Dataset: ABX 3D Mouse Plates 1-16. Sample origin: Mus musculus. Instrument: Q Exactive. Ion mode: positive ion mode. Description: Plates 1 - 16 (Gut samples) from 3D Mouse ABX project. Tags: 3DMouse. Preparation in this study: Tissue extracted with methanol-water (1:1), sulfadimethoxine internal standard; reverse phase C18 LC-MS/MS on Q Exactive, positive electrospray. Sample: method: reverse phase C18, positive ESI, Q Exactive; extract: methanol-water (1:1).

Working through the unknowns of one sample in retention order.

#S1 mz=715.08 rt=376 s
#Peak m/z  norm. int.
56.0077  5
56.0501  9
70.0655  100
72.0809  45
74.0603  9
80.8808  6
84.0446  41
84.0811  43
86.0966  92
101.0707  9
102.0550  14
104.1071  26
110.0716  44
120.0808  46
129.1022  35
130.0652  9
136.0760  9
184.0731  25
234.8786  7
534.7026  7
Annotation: Fragments with one fitting formula: 136.0760 C8H10NO+, 130.0652 C9H8N+, 129.1022 C6H13N2O+, 120.0808 C8H10N+, 110.0716 C5H8N3+, 104.1071 C5H14NO+, 102.0550 C4H8NO2+, 101.0707 C4H9N2O+, 86.0966 C5H12N+, 84.0811 C5H10N+, 84.0446 C4H6NO+, 74.0603 C3H8NO+, 72.0809 C4H10N+, 70.0655 C4H8N+, 56.0501 C3H6N+. Often a marker: 120.0808 (phenylalanine immonium), 110.0716 (histidine immonium), 104.1071 (choline); isomers are possible.

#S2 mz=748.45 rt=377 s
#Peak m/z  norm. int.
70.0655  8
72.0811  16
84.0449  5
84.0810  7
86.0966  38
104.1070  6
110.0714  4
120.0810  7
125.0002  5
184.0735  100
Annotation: Fragments with one fitting formula: 120.0810 C8H10N+, 104.1070 C5H14NO+, 86.0966 C5H12N+, 84.0810 C5H10N+, 72.0811 C4H10N+, 70.0655 C4H8N+.

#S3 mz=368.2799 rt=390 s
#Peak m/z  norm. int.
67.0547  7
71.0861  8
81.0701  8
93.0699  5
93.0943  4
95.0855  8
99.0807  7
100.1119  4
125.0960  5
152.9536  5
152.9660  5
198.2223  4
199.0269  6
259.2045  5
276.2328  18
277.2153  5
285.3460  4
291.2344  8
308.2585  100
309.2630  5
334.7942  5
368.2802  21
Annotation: Fragments with one fitting formula: 125.0960 C8H13O+, 99.0807 C6H11O+, 95.0855 C7H11+, 93.0699 C7H9+, 81.0701 C6H9+, 71.0861 C5H11+, 67.0547 C5H7+.

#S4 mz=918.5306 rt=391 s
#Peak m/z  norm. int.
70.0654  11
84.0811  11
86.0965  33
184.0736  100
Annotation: Fragments with one fitting formula: 86.0965 C5H12N+, 84.0811 C5H10N+, 70.0654 C4H8N+.

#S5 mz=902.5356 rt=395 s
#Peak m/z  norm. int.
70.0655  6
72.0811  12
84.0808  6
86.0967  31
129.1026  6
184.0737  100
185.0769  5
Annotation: Fragments with one fitting formula: 129.1026 C6H13N2O+, 86.0967 C5H12N+, 84.0808 C5H10N+, 72.0811 C4H10N+, 70.0655 C4H8N+.

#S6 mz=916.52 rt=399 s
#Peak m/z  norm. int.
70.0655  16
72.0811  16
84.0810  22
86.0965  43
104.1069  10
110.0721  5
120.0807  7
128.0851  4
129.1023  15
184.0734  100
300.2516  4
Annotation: Fragments with one fitting formula: 129.1023 C6H13N2O+, 120.0807 C8H10N+, 104.1069 C5H14NO+, 86.0965 C5H12N+, 84.0810 C5H10N+, 72.0811 C4H10N+, 70.0655 C4H8N+. Often a marker: 84.0810 (lysine or pipecolate immonium), 70.0655 (proline immonium); isomers are possible.

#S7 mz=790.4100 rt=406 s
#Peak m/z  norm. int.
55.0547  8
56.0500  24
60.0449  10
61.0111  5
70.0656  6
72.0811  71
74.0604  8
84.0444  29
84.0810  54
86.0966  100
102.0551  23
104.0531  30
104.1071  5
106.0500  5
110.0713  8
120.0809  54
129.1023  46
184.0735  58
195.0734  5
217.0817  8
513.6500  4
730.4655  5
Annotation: Fragments with one fitting formula: 129.1023 C6H13N2O+, 120.0809 C8H10N+, 110.0713 C5H8N3+, 106.0500 C3H8NO3+, 102.0551 C4H8NO2+, 86.0966 C5H12N+, 84.0810 C5H10N+, 84.0444 C4H6NO+, 74.0604 C3H8NO+, 72.0811 C4H10N+, 70.0656 C4H8N+, 60.0449 C2H6NO+, 56.0500 C3H6N+, 55.0547 C4H7+. Often a marker: 120.0809 (phenylalanine immonium), 84.0810 (lysine or pipecolate immonium), 84.0444 (glutamate or glutamine fragment); isomers are possible.

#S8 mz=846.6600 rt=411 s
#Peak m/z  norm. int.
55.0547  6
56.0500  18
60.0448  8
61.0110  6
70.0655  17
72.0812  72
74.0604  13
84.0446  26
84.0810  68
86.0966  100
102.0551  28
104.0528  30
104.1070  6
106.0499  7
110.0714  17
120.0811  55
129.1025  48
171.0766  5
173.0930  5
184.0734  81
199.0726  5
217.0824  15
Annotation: Fragments with one fitting formula: 171.0766 C7H11N2O3+, 129.1025 C6H13N2O+, 120.0811 C8H10N+, 110.0714 C5H8N3+, 106.0499 C3H8NO3+, 104.1070 C5H14NO+, 102.0551 C4H8NO2+, 86.0966 C5H12N+, 84.0810 C5H10N+, 84.0446 C4H6NO+, 74.0604 C3H8NO+, 72.0812 C4H10N+, 70.0655 C4H8N+, 60.0448 C2H6NO+, 56.0500 C3H6N+, 55.0547 C4H7+. Often a marker: 120.0811 (phenylalanine immonium), 110.0714 (histidine immonium), 84.0810 (lysine or pipecolate immonium); isomers are possible.
